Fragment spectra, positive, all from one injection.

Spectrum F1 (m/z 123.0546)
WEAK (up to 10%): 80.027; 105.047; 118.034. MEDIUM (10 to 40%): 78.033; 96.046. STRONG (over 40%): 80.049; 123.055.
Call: Likely Nicotinamide, NC(=O)c1cccnc1 (C6H6N2O, [M+H]+). Likely class: Pyridines and derivatives. This scan alone may not settle the call. Retention 0.2 min.
Candidates for C6H6N2O [M+H]+, with the chance of each: Nicotinamide, NC(=O)c1cccnc1 (0.84) | none of these (0.16)
Fragment ions: 78.033: C5H4N+ loss of CH3NO | 80.049: C5H6N+ loss of HNCO | 123.055: precursor

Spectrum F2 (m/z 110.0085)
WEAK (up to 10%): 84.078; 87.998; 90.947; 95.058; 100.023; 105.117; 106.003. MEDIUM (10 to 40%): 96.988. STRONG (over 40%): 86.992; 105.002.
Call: Reads as magnesium adduct ion (MgC3H4NO2+). Retention 0.3 min.

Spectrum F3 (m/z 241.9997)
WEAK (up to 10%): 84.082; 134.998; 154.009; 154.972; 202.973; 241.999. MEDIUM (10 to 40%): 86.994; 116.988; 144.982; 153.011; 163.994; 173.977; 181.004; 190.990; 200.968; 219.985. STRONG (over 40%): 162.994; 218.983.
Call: Likely inorganic or metal-containing ion. This scan alone may not settle the call. Retention 0.3 min.

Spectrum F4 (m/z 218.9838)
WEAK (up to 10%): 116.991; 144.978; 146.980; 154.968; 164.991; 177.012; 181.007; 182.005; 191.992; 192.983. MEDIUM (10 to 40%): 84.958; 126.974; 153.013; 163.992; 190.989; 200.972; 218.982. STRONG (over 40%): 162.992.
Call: Ion formula probably C11H4ClO3+. This scan alone may not settle the call. Much of the strong signal is not assigned to this ion. Retention 0.3 min.

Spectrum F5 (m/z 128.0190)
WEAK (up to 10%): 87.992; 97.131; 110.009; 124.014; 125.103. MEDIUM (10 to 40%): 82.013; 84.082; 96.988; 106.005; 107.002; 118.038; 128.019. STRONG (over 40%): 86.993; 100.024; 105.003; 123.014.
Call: Reads as magnesium adduct ion (MgC3H6NO3+). Retention 0.3 min.

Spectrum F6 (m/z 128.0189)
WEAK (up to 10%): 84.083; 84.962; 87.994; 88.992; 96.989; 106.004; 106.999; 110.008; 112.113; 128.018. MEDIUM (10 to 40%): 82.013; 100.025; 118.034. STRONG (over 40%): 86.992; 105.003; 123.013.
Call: Reads as magnesium adduct ion (MgC3H6NO3+). Retention 0.3 min.

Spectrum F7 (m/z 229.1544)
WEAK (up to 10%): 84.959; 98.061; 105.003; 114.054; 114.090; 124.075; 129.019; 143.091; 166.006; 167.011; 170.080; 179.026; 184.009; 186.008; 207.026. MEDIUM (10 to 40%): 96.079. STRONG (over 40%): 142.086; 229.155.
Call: Tentatively Tmap, CC(C(=O)N1CCCC1C(=O)[O-])[N+](C)(C)C (C11H21N2O3, [M]+). Retention 0.3 min.
Candidates, with the chance of each: Tmap, CC(C(=O)N1CCCC1C(=O)[O-])[N+](C)(C)C as [M]+ (0.67) | C[N+](C)(C)CCC(=O)N1CCCC1C(=O)O as [M]+ (in silico) (0.03) | none of these (0.30)
Fragment ions: 96.079: C6H10N+ | 98.061: C5H8NO+ | 114.054: C5H8NO2+ | 114.090: C6H12NO+ | 124.075: C7H10NO+ | 142.086: C7H12NO2+ loss of C4H9NO | 229.155: precursor

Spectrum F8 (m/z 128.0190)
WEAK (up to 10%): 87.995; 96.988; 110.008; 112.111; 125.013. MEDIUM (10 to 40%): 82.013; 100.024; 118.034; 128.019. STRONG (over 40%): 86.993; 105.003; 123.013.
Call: Reads as magnesium adduct ion (MgC3H6NO3+). Retention 0.3 min.

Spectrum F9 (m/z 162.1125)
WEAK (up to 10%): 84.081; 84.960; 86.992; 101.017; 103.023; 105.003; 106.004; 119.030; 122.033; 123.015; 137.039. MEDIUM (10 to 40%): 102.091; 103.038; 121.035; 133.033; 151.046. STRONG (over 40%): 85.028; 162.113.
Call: The ion is C7H16NO3+. This scan alone may not settle the call. Retention 0.3 min.

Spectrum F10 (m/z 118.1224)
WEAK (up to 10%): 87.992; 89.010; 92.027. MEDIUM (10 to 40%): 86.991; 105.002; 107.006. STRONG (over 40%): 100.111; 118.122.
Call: The ion is C6H16NO+. This scan alone may not settle the call. Retention 0.3 min.

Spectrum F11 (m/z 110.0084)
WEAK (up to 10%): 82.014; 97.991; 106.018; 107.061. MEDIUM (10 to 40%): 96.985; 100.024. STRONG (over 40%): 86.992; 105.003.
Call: Reads as magnesium adduct ion (MgC3H4NO2+). Retention 0.3 min.

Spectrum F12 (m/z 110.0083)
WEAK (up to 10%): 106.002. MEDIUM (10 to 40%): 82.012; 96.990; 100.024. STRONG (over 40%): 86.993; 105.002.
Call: Reads as magnesium adduct ion (MgC3H4NO2+). Retention 0.4 min.

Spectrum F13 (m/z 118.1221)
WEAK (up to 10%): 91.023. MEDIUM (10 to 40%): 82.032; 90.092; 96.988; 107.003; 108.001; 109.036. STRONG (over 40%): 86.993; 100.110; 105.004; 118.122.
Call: The ion is C6H16NO+. This scan alone may not settle the call. Much of the strong signal is not assigned to this ion. Retention 0.4 min.

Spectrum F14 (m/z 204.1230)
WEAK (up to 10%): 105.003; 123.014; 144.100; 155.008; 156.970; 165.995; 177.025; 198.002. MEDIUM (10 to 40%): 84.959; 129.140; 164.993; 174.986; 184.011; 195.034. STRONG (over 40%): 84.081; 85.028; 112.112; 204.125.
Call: Tentative formulas, best first: C9H18NO4+, score 0.11. Low-mass fragments fit 112.112 C7H14N+, 85.028 C4H5O2+, 84.081 C5H10N+. Retention 0.4 min.

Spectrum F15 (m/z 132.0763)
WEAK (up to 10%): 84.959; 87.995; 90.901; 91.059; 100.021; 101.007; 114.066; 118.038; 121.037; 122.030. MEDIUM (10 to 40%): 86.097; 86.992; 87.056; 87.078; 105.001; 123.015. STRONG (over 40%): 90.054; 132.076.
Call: Likely Creatine, CN(CC(=O)O)C(=N)N (C4H9N3O2, [M+H]+). Likely class: Carboxylic acids and derivatives. Retention 0.4 min.
Candidates for C4H9N3O2 [M+H]+, with the chance of each: Creatine, CN(CC(=O)O)C(=N)N (0.70) | 2-carbamimidamidopropanoic acid, CC(NC(=N)N)C(=O)O (0.05) | none of these (0.25)
Fragment ions: 87.056: C3H7N2O+ loss of CH3NO | 90.054: C3H8NO2+ loss of CH2N2 | 114.066: C4H8N3O+ loss of H2O | 132.076: precursor

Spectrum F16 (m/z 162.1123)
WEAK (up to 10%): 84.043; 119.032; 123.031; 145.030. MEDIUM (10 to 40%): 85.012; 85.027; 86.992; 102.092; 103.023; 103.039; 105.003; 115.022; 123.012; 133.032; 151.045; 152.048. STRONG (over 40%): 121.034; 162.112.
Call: The ion is C7H16NO3+. Much of the strong signal is not assigned to this ion. Retention 0.4 min.

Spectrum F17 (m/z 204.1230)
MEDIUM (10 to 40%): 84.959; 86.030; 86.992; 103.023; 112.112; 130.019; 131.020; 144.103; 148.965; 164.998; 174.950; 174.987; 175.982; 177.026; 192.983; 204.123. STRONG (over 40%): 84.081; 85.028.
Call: The ion is C9H18NO4+. Retention 0.4 min.

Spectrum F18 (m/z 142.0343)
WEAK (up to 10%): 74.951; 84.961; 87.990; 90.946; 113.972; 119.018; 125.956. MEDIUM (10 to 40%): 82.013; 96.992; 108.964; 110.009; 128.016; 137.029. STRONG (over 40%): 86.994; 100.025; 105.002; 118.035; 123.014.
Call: Precursor loses C2H2O to 100.025, C2H4O2 to 82.013. Retention 0.4 min.

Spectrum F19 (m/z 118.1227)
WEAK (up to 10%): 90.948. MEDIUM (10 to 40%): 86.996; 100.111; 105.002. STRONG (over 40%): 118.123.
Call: C6H16NO+; most likely C6H15NO as [M+H]+. No structure assigned. Retention 0.4 min.

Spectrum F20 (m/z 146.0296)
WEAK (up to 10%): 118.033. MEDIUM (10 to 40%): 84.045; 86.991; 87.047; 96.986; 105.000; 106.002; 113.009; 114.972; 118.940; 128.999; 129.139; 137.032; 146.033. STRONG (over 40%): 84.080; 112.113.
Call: No confident match or formula. Retention 0.4 min.

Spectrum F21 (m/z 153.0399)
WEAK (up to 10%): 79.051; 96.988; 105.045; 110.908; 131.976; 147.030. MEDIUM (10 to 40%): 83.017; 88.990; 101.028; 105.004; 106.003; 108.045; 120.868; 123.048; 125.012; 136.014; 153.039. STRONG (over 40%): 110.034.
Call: C5H5N4O2+; most likely C5H4N4O2 as [M+H]+. No structure assigned. Retention 0.5 min.
Candidates for C5H4N4O2 [M+H]+, with the chance of each: Oxypurinol, O=c1nc2[nH][nH]cc-2c(=O)[nH]1 (0.33) | none of these (0.67)
Fragment ions: 106.003: C4N3O+ loss of CH5NO | 110.034: C4H4N3O+ loss of HNCO | 153.039: precursor

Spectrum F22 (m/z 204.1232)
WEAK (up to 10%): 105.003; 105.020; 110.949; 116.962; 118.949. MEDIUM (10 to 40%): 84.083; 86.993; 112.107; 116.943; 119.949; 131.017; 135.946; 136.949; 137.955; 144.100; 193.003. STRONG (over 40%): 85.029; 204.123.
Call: The ion is C9H18NO4+. Retention 0.5 min.

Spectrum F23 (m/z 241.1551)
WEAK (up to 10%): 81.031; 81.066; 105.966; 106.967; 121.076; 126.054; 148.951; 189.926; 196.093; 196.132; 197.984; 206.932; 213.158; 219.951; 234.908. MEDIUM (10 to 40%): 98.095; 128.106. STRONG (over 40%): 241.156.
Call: Ion formula probably C12H21N2O3+. This scan alone may not settle the call. Retention 0.5 min.

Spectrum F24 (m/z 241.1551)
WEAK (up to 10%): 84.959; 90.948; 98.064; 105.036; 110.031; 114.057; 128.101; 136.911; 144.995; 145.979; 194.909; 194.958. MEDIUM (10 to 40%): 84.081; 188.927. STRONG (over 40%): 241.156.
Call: Ion formula probably C12H21N2O3+. This scan alone may not settle the call. Retention 0.6 min.

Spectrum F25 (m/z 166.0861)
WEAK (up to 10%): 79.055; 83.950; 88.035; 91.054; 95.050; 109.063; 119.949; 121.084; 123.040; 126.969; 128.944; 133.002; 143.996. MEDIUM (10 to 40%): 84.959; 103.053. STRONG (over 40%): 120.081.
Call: Likely Phenylalanine, NC(Cc1ccccc1)C(=O)O (C9H11NO2, [M+H]+). This scan alone may not settle the call. Retention 0.6 min.
Candidates for C9H11NO2 [M+H]+, with the chance of each: Phenylalanine, NC(Cc1ccccc1)C(=O)O (0.75) | none of these (0.25)
Fragment ions: 79.055: C6H7+ from *c1ccccc1 | 95.050: C6H7O+ loss of C3H5NO | 103.053: C8H7+ loss of CH5NO2 | 120.081: C8H10N+ phenylalanine immonium

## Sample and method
Species: Mus musculus
Instrument: maXis
Study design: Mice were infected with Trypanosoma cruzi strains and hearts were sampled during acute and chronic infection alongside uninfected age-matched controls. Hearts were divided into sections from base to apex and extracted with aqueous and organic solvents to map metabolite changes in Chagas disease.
Health: uninfected control
Material: heart tissue
Study: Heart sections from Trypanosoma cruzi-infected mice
